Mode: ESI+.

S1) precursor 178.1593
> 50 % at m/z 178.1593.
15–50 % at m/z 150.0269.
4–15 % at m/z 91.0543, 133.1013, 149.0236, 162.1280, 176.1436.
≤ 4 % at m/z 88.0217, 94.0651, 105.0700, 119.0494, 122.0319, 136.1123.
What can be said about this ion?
Ion formula C12H20N+; adduct and structure open. Retention time: 541 s.

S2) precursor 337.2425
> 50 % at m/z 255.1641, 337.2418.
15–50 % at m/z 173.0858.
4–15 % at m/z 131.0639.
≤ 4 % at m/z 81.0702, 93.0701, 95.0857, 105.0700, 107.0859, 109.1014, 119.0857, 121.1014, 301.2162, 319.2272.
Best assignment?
Ion formula probably C18H33N4S+. Estimated probability 0.54. Retention time: 568 s.
Peaks:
337.2418 C18H33N4S+ precursor
255.1641 C12H23N4S+
173.0858 C6H13N4S+
131.0639 C5H11N2S+
81.0702 C6H9+

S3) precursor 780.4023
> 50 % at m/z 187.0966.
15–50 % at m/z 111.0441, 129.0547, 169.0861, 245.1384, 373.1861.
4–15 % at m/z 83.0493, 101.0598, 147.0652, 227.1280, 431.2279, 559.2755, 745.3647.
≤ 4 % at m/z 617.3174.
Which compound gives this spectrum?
C36H62NO17+; most likely C36H58O17 as [M+NH4]+. No structure assigned. Estimated probability 0.75. Retention time: 578 s.
Peaks:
745.3647 C36H57O16+
559.2755 C27H43O12+
431.2279 C21H35O9+
373.1861 C18H29O8+
245.1384 C12H21O5+
227.1280 C12H19O4+
187.0966 C9H15O4+
169.0861 C9H13O3+
147.0652 C6H11O4+
129.0547 C6H9O3+
111.0441 C6H7O2+
101.0598 C5H9O2+
83.0493 C5H7O+

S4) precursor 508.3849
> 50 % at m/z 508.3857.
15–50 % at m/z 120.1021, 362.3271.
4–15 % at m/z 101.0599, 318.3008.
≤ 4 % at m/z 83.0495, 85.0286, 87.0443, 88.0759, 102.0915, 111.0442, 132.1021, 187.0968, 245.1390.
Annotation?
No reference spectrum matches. Candidate ion formulas, none certain: C26H54NO8+ 0.80. Assuming C26H54NO8+: fragments: 362.3271 C20H44NO4+, 318.3008 C18H40NO3+, 245.1390 C12H21O5+, 187.0968 C9H15O4+, 111.0442 C6H7O2+, 101.0599 C5H9O2+, 87.0443 C4H7O2+, 85.0286 C4H5O2+, 83.0495 C5H7O+. Precursor loses C6H10O4 to 362.3271. Retention time: 540 s.

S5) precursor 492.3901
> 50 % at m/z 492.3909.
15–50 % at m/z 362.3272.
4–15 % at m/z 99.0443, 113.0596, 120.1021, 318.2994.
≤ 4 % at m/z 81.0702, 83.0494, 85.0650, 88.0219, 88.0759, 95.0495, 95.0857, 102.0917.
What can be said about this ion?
C26H54NO7+; most likely C26H54NO7 as [M]+. No structure assigned. Estimated probability 0.77. Retention time: 552 s.
Peaks:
492.3909 C26H54NO7+ precursor
362.3272 C20H44NO4+
318.2994 C18H40NO3+
120.1021 C5H14NO2+
113.0596 C6H9O2+
102.0917 C5H12NO+
99.0443 C5H7O2+
95.0857 C7H11+
95.0495 C6H7O+
88.0759 C4H10NO+
85.0650 C5H9O+
83.0494 C5H7O+
81.0702 C6H9+

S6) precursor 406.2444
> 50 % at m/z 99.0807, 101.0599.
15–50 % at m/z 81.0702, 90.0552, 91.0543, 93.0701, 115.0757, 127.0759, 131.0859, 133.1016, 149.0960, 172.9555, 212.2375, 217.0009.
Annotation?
Ion formula probably C19H36NO8+. This scan alone may not settle the call. Estimated probability 0.79. Retention time: 548 s.
Peaks:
212.2375 C14H30N+
149.0960 C10H13O+
133.1016 C10H13+
131.0859 C10H11+
127.0759 C7H11O2+
115.0757 C6H11O2+
101.0599 C5H9O2+
99.0807 C6H11O+
93.0701 C7H9+
91.0543 C7H7+
90.0552 C3H8NO2+
81.0702 C6H9+

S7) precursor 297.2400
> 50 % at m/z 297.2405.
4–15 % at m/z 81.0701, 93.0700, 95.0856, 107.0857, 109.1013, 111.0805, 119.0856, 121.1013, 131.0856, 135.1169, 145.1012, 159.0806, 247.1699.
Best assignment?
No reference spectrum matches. No confident formula. By mass alone: 95.0856 C7H11+, 93.0700 C7H9+, 81.0701 C6H9+. Retention time: 581 s.

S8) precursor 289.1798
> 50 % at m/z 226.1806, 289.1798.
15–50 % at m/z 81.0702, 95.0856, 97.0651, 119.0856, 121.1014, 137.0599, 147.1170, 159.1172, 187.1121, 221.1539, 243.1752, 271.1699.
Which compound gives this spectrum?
Ion formula probably C18H25O3+. Estimated probability 0.84. Retention time: 544 s.
Peaks:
289.1798 C18H25O3+ precursor
271.1699 C18H23O2+
243.1752 C17H23O+
221.1539 C14H21O2+
187.1121 C13H15O+
159.1172 C12H15+
147.1170 C11H15+
137.0599 C8H9O2+
121.1014 C9H13+
119.0856 C9H11+
97.0651 C6H9O+
95.0856 C7H11+
81.0702 C6H9+

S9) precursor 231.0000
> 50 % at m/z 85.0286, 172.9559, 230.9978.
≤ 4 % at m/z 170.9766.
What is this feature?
C10H9Cl2O2+; most likely C10H8Cl2O2 as [M+H]+. No structure assigned. Estimated probability 0.78. Retention time: 558 s.
Structure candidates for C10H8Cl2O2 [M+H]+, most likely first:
6% 1-(2,4-dichlorophenyl)butane-1,3-dione, CC(=O)CC(=O)c1ccc(Cl)cc1Cl
5% 1-(2,6-dichlorophenyl)butane-1,3-dione, CC(=O)CC(=O)c1c(Cl)cccc1Cl
89% something else
Peaks:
230.9978 C10H9Cl2O2+ precursor
172.9559 C7H3Cl2O+
85.0286 C4H5O2+

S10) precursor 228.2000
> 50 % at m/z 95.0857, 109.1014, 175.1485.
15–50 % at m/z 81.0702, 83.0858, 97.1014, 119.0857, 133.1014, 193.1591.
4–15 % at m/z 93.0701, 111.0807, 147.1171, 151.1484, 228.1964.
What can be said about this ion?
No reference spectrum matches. No confident formula. Retention time: 561 s.

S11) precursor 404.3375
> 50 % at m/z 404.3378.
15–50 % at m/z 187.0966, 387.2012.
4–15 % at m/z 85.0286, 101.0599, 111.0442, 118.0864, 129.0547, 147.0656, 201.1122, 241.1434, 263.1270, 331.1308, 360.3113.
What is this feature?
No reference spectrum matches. No confident formula. By mass alone: 147.0656 C6H11O4+, 129.0547 C6H9O3+, 118.0864 C5H12NO2+, 111.0442 C6H7O2+, 101.0599 C5H9O2+, 85.0286 C4H5O2+. Retention time: 574 s.

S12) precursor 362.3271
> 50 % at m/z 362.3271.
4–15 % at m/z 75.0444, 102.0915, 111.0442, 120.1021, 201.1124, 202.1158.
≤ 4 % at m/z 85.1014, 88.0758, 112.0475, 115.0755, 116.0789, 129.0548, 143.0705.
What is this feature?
Ion formula probably C20H44NO4+. This scan alone may not settle the call. Estimated probability 0.70. Retention time: 550 s.
Structure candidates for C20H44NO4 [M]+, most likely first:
24% CCCCCCCCCCCCOCC(O)C[N+](C)(CCO)CCO
76% something else
Peaks:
362.3271 C20H44NO4+ precursor
143.0705 C7H11O3+
129.0548 C6H9O3+
120.1021 C5H14NO2+
115.0755 C6H11O2+
111.0442 C6H7O2+
102.0915 C5H12NO+
88.0758 C4H10NO+
85.1014 C6H13+
75.0444 C3H7O2+

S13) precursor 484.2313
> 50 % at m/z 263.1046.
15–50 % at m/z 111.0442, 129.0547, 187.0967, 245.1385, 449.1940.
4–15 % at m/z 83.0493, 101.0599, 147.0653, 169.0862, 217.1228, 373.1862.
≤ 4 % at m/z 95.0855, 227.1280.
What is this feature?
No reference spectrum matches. Candidate ion formulas, none certain: C20H39NO10P+ 0.38; C25H35NNaO7+ 0.10. Precursor loses H2O + NH3 to 449.1940. By mass alone: 147.0653 C6H11O4+, 129.0547 C6H9O3+, 111.0442 C6H7O2+, 101.0599 C5H9O2+, 83.0493 C5H7O+. Retention time: 571 s.

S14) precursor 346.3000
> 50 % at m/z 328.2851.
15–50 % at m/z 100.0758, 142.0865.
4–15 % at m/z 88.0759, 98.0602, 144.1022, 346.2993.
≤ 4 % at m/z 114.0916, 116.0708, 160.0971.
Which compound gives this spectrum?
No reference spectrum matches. No confident formula. By mass alone: 144.1022 C7H14NO2+, 142.0865 C7H12NO2+, 100.0758 C5H10NO+, 98.0602 C5H8NO+. Retention time: 570 s.

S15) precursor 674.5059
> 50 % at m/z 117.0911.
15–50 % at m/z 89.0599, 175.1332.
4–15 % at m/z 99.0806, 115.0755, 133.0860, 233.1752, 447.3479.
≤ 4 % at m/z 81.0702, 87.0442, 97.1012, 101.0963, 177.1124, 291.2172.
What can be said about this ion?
Tentatively PPG (11), CC(O)COC(C)COC(C)COC(C)COC(C)COC(C)COC(C)COC(C)COC(C)COC(C)COC(C)CO (C33H68O12, [M+NH4]+). Estimated probability 0.70. Retention time: 573 s.
Structure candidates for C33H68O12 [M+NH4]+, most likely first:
70% PPG (11), CC(O)COC(C)COC(C)COC(C)COC(C)COC(C)COC(C)COC(C)COC(C)COC(C)COC(C)CO
30% something else
Peaks:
233.1752 C12H25O4+
175.1332 C9H19O3+
133.0860 C6H13O3+
117.0911 C6H13O2+
115.0755 C6H11O2+
99.0806 C6H11O+
89.0599 C4H9O2+

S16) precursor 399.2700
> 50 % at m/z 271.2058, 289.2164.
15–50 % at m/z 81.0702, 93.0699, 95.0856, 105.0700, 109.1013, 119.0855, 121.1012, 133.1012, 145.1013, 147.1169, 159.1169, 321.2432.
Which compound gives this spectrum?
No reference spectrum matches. No confident formula. By mass alone: 159.1169 C12H15+, 147.1169 C11H15+, 145.1013 C11H13+, 133.1012 C10H13+, 121.1012 C9H13+, 119.0855 C9H11+, 109.1013 C8H13+, 105.0700 C8H9+, 95.0856 C7H11+, 93.0699 C7H9+, 81.0702 C6H9+. Retention time: 577 s.

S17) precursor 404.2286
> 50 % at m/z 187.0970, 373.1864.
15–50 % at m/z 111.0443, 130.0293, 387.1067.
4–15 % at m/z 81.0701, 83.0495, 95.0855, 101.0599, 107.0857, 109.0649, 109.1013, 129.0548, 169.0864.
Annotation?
Ion formula probably C19H34NO8+. Estimated probability 0.75. Retention time: 541 s.
Peaks:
373.1864 C18H29O8+
187.0970 C9H15O4+
169.0864 C9H13O3+
129.0548 C6H9O3+
111.0443 C6H7O2+
109.1013 C8H13+
109.0649 C7H9O+
107.0857 C8H11+
101.0599 C5H9O2+
95.0855 C7H11+
83.0495 C5H7O+
81.0701 C6H9+

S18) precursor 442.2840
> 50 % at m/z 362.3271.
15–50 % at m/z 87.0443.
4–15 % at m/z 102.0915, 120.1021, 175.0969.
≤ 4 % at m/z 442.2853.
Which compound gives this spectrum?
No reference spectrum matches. Candidate ion formulas, none certain: C20H44NO7S+ 0.19. Precursor loses SO3 to 362.3271. By mass alone: 120.1021 C5H14NO2+, 102.0915 C5H12NO+, 87.0443 C4H7O2+. Retention time: 581 s.

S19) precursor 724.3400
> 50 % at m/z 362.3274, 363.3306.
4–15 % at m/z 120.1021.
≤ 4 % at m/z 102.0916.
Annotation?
Ion formula probably C32H54NO17+. This scan alone may not settle the call. Estimated probability 0.89. Retention time: 562 s.
Peaks:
362.3274 C20H44NO4+

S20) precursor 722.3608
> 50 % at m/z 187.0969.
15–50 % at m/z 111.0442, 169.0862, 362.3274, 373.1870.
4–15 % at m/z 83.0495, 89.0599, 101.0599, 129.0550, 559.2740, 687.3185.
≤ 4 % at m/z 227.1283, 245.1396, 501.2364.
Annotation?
C33H56NO16+; most likely C33H52O16 as [M+NH4]+. No structure assigned. Estimated probability 0.80. Retention time: 568 s.
Peaks:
559.2740 C27H43O12+
373.1870 C18H29O8+
362.3274 C20H44NO4+
187.0969 C9H15O4+
169.0862 C9H13O3+
129.0550 C6H9O3+
111.0442 C6H7O2+
101.0599 C5H9O2+
89.0599 C4H9O2+
83.0495 C5H7O+

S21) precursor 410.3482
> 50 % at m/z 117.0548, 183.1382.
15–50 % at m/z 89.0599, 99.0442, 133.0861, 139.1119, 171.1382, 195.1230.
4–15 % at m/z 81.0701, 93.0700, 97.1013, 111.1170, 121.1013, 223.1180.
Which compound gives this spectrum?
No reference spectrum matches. No confident formula. By mass alone: 171.1382 C10H19O2+, 139.1119 C9H15O+, 133.0861 C6H13O3+, 121.1013 C9H13+, 117.0548 C5H9O3+, 111.1170 C8H15+, 99.0442 C5H7O2+, 97.1013 C7H13+, 93.0700 C7H9+, 89.0599 C4H9O2+, 81.0701 C6H9+. Commonly read as 133.0861 (polyethylene glycol unit), 89.0599 (polyethylene glycol unit), though other structures fit. Retention time: 575 s.

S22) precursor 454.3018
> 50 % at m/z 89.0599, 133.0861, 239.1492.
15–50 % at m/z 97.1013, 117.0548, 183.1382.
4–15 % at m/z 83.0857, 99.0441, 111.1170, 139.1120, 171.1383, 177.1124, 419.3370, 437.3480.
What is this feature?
C21H44NO9+; most likely C21H40O9 as [M+NH4]+. No structure assigned. Estimated probability 0.84. Retention time: 575 s.
Peaks:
239.1492 C10H23O6+
183.1382 C11H19O2+
177.1124 C8H17O4+
171.1383 C10H19O2+
139.1120 C9H15O+
133.0861 C6H13O3+
117.0548 C5H9O3+
111.1170 C8H15+
99.0441 C5H7O2+
97.1013 C7H13+
89.0599 C4H9O2+
83.0857 C6H11+

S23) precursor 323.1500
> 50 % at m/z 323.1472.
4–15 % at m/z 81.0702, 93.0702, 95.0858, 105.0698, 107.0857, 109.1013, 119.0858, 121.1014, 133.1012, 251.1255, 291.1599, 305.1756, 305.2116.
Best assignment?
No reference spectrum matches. No confident formula. By mass alone: 133.1012 C10H13+, 121.1014 C9H13+, 119.0858 C9H11+, 109.1013 C8H13+, 107.0857 C8H11+, 105.0698 C8H9+, 95.0858 C7H11+, 93.0702 C7H9+, 81.0702 C6H9+. Retention time: 564 s.

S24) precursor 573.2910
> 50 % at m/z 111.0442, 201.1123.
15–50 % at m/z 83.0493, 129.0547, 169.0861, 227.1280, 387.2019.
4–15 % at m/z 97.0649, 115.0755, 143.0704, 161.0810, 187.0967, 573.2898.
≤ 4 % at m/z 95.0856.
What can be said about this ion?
Ion formula probably C28H45O12+. Another ion of the same compound would help confirm this. Estimated probability 0.85. Retention time: 578 s.
Peaks:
573.2898 C28H45O12+ precursor
387.2019 C19H31O8+
227.1280 C12H19O4+
201.1123 C10H17O4+
187.0967 C9H15O4+
169.0861 C9H13O3+
161.0810 C7H13O4+
143.0704 C7H11O3+
129.0547 C6H9O3+
115.0755 C6H11O2+
111.0442 C6H7O2+
97.0649 C6H9O+
83.0493 C5H7O+

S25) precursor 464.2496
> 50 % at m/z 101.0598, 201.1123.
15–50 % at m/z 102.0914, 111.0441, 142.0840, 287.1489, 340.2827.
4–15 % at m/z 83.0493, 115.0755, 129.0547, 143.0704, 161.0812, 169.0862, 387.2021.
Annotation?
C21H38NO10+; most likely C21H34O10 as [M+NH4]+. No structure assigned. Another ion of the same compound would help confirm this. Estimated probability 0.86. Retention time: 579 s.
Peaks:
387.2021 C19H31O8+
287.1489 C14H23O6+
201.1123 C10H17O4+
169.0862 C9H13O3+
161.0812 C7H13O4+
143.0704 C7H11O3+
129.0547 C6H9O3+
115.0755 C6H11O2+
111.0441 C6H7O2+
101.0598 C5H9O2+
83.0493 C5H7O+

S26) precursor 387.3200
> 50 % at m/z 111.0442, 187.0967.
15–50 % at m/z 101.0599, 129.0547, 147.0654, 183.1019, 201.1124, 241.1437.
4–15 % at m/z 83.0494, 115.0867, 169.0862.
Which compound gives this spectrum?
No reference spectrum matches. No confident formula. By mass alone: 147.0654 C6H11O4+, 129.0547 C6H9O3+, 115.0867 C5H11N2O+, 111.0442 C6H7O2+, 101.0599 C5H9O2+, 83.0494 C5H7O+. Retention time: 566 s.

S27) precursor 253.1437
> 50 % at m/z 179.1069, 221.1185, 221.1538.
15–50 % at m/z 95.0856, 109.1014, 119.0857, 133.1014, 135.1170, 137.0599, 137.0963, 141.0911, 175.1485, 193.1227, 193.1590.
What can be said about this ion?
C14H21O4+; most likely C14H20O4 as [M+H]+. No structure assigned. Estimated probability 0.93. Retention time: 576 s.
Peaks:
193.1227 C12H17O2+
179.1069 C11H15O2+
175.1485 C13H19+
141.0911 C8H13O2+
137.0963 C9H13O+
137.0599 C8H9O2+
135.1170 C10H15+
133.1014 C10H13+
119.0857 C9H11+
109.1014 C8H13+
95.0856 C7H11+

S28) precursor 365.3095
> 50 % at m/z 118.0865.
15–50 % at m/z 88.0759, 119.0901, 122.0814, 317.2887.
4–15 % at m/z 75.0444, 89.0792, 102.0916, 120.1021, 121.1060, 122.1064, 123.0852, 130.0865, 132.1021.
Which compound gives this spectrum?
Ion formula probably C19H42NO5+. What was isolated is the M+1 isotope of that ion. Estimated probability 0.55. Retention time: 566 s.

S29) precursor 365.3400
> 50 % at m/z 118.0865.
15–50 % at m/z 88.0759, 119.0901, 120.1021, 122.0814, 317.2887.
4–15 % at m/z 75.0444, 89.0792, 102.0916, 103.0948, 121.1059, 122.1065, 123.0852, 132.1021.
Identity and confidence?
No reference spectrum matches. No confident formula. By mass alone: 132.1021 C6H14NO2+, 122.0814 C4H12NO3+, 120.1021 C5H14NO2+, 118.0865 C5H12NO2+, 102.0916 C5H12NO+, 88.0759 C4H10NO+, 75.0444 C3H7O2+. Retention time: 566 s.

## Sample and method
Source given for the study: environmental samples
MS platform: Q Exactive
Preparation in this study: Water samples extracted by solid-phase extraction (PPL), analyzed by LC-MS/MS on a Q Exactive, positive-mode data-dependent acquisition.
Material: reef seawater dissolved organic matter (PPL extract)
Setting: coral reef, Moorea
Extract: solid-phase extraction (PPL)
Data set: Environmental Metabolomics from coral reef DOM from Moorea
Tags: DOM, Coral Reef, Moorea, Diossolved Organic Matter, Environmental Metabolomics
